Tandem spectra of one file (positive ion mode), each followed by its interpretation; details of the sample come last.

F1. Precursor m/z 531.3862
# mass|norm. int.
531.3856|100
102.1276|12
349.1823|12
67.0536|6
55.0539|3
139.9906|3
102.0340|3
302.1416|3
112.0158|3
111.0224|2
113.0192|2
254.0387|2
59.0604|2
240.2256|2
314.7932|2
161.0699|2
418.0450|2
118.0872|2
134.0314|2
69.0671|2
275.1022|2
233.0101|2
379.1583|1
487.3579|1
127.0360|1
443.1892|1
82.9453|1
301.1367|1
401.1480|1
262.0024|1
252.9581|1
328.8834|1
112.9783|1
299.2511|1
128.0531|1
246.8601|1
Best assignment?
Tentative composition C27H56NaO8+. A better scan would help confirm this. Eluted at 833 s.

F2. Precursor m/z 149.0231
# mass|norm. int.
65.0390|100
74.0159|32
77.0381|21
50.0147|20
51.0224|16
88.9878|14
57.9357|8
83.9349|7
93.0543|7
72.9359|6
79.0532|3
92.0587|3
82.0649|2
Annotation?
The ion is C8H5O3+. A better scan would help confirm this. Estimated probability 0.98. Eluted at 837 s.
Peaks: m/z 50.0147 C4H2+• | m/z 51.0224 C4H3+ loss of C4H2O3 | m/z 65.0390 C5H5+ loss of C3O3 | m/z 77.0381 C6H5+ loss of C2O3

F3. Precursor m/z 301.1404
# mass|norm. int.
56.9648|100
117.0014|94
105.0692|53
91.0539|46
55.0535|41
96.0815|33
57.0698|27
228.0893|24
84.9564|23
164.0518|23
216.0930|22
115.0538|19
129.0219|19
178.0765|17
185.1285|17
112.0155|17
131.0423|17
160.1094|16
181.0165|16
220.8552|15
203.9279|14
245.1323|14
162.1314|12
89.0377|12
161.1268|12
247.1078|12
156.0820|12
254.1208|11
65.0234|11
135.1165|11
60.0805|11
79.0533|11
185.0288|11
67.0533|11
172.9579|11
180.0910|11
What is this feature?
Tentative composition C16H22NaO4+. Some main peaks are unassigned, so the spectrum may be mixed. Eluted at 840 s.

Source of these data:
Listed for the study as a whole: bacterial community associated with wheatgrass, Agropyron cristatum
MS platform: Agilent iFunnel 6550 Q-ToF LC/MS System
Study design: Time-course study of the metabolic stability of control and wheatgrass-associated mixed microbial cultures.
Sample: material: mixed microbial culture
Study: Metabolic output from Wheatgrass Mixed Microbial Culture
Keywords: stability, MMC
